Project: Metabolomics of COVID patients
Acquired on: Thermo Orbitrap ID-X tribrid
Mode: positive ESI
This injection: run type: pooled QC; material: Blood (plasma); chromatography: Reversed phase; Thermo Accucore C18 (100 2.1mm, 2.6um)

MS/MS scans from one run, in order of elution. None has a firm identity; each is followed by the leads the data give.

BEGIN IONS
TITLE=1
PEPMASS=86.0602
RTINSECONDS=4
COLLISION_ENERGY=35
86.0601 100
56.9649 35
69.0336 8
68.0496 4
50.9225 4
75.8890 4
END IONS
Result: Ion formula probably C4H8NO+. The spectrum may be mixed.

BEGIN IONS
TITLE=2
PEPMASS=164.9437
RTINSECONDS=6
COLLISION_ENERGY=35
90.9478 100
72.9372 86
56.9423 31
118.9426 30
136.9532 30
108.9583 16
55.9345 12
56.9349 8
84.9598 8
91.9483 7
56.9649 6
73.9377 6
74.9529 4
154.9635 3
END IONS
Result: Reads as inorganic or metal-containing ion. The spectrum may be mixed.

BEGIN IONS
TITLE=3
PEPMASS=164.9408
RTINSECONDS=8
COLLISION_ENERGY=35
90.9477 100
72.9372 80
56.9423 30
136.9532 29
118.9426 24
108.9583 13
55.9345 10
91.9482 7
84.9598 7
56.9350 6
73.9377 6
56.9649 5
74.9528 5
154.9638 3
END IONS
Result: Reads as inorganic or metal-containing ion. The spectrum may be mixed.

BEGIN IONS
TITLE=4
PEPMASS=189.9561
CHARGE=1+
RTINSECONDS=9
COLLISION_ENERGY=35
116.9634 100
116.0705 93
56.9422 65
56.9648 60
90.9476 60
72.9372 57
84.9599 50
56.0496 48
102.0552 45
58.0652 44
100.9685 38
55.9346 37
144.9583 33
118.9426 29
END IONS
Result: Reads as inorganic or metal-containing ion.

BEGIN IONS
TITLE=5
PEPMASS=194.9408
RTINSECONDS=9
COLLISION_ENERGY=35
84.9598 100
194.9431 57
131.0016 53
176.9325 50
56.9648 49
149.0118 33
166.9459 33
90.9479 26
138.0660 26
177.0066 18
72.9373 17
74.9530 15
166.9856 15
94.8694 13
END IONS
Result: Reads as inorganic or metal-containing ion.

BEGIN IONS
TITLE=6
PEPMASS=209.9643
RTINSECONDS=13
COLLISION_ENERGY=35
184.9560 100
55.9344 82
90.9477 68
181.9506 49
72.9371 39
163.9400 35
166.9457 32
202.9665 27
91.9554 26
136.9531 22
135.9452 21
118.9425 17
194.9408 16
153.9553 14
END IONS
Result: Reads as inorganic or metal-containing ion.

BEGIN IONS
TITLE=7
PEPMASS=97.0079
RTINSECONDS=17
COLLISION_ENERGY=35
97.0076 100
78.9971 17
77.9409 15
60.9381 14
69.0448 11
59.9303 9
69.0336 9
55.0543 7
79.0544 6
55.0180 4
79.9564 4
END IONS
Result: Precursor loses H2O to 78.9971. The spectrum may be mixed.

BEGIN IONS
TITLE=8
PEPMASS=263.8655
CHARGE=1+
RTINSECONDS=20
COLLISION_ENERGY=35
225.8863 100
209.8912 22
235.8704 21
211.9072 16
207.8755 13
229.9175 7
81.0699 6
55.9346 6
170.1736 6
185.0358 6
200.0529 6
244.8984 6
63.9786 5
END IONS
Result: Reads as inorganic or metal-containing ion.

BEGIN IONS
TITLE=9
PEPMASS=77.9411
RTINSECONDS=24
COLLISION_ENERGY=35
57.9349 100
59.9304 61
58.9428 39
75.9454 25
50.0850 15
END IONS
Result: Reads as inorganic or metal-containing ion.

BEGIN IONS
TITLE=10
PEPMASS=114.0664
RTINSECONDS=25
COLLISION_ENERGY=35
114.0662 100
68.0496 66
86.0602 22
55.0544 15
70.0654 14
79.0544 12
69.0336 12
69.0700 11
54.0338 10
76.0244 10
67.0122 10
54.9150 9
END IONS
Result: C4H8N3O+; most likely C4H7N3O as [M+H]+. No structure assigned. The spectrum may be mixed.

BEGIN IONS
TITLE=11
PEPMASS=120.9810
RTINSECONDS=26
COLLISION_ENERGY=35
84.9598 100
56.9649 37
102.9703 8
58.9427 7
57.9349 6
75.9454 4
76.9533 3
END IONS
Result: Reads as inorganic or metal-containing ion. The spectrum may be mixed.

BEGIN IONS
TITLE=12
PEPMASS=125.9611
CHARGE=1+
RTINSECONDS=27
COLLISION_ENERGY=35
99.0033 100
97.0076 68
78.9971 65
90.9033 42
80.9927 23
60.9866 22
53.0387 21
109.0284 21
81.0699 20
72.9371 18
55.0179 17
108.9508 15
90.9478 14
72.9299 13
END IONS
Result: Reads as inorganic or metal-containing ion. This scan alone may not settle the call.

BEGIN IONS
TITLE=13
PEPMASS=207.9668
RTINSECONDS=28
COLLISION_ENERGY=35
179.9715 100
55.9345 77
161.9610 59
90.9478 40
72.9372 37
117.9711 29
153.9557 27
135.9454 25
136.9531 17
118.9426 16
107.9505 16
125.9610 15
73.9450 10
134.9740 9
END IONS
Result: Reads as inorganic or metal-containing ion.

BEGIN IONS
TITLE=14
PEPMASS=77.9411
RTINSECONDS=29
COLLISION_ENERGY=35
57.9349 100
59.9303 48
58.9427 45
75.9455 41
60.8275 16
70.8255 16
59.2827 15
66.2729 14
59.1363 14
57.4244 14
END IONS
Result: Reads as inorganic or metal-containing ion.

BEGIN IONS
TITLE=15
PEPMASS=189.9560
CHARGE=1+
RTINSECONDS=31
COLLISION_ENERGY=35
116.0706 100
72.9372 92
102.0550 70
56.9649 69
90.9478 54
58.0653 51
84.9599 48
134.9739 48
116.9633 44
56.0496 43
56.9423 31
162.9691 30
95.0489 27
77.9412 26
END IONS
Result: Reads as inorganic or metal-containing ion.

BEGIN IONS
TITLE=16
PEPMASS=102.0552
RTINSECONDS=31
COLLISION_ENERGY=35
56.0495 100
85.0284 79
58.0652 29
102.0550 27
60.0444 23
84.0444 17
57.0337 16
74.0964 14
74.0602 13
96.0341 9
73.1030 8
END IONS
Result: C4H8NO2+; most likely C4H7NO2 as [M+H]+. No structure assigned. The spectrum may be mixed.
Fragment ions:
m/z 102.0550 C4H8NO2+ precursor
m/z 85.0284 C4H5O2+
m/z 84.0444 C4H6NO+
m/z 74.0602 C3H8NO+
m/z 60.0444 C2H6NO+
m/z 58.0652 C3H8N+
m/z 57.0337 C3H5O+
m/z 56.0495 C3H6N+
Chance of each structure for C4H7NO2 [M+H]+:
Acetoacetamide, CC(=O)CC(N)=O: 14%
something else: 86%

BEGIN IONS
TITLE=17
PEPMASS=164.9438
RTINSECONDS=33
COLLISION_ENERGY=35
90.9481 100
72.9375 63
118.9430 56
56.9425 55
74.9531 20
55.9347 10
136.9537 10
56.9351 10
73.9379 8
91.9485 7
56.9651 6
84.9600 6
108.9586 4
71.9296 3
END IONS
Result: Reads as inorganic or metal-containing ion. The spectrum may be mixed.

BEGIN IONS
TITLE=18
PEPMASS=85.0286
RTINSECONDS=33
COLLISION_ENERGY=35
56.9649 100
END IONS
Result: Ion formula probably C4H5O2+. Another ion of the same compound would help confirm this. Much of the strong signal is not assigned to this ion. The spectrum may be mixed.

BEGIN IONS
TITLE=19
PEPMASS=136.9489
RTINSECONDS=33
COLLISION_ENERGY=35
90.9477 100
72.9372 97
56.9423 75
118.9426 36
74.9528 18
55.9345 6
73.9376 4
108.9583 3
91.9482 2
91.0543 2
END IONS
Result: Reads as inorganic or metal-containing ion. The spectrum may be mixed.

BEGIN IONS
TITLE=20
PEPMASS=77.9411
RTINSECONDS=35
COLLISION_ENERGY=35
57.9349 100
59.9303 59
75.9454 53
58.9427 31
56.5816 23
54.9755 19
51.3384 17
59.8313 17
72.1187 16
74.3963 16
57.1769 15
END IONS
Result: Reads as inorganic or metal-containing ion.

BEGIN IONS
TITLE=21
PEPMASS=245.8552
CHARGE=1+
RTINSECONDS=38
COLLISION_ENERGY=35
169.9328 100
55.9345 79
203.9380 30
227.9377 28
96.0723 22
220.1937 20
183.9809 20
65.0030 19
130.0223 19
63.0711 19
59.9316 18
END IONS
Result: Reads as inorganic or metal-containing ion.

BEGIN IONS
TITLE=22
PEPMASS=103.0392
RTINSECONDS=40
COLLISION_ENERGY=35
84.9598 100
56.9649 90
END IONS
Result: C4H7O3+; most likely C4H6O3 as [M+H]+. No structure assigned. Much of the strong signal is not assigned to this ion. The spectrum may be mixed.

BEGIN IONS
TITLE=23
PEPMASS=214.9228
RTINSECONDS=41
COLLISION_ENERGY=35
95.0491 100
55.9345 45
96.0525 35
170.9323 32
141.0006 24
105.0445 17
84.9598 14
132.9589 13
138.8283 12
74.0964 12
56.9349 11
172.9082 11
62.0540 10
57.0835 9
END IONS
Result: Precursor loses CO2 to 170.9323.

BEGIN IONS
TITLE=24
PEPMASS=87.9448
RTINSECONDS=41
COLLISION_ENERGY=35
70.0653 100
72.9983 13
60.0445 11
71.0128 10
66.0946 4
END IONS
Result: Unassigned. The spectrum may be mixed.

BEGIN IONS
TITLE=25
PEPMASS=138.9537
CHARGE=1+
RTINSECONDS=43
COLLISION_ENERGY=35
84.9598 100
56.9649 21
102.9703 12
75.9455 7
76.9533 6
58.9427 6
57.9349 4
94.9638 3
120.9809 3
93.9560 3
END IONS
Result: Reads as inorganic or metal-containing ion.

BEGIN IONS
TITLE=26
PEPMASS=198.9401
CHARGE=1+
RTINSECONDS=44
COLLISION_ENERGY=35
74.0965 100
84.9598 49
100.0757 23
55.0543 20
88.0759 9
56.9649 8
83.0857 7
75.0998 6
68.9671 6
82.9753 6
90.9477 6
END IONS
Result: Unknown.

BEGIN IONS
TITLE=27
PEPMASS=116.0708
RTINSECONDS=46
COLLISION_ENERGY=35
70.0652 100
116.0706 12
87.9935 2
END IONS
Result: C5H10NO2+; most likely C5H9NO2 as [M+H]+. No structure assigned. The spectrum may be mixed.
Fragment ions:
m/z 116.0706 C5H10NO2+ precursor
m/z 70.0652 C4H8N+
Chance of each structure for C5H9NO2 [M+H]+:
Proline, O=C(O)C1CCCN1: 34%
Allylglycine, C=CCC(N)C(=O)O: 4%
something else: 62%

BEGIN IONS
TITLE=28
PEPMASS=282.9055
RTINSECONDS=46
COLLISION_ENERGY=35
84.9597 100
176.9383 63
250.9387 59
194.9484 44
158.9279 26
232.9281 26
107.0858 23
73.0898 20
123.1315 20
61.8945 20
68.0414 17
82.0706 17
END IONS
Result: Reads as inorganic or metal-containing ion.

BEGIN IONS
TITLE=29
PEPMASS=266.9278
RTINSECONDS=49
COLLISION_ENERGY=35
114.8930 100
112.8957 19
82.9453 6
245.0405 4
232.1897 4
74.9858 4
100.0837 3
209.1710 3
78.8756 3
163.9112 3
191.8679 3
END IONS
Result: Reads as inorganic or metal-containing ion.
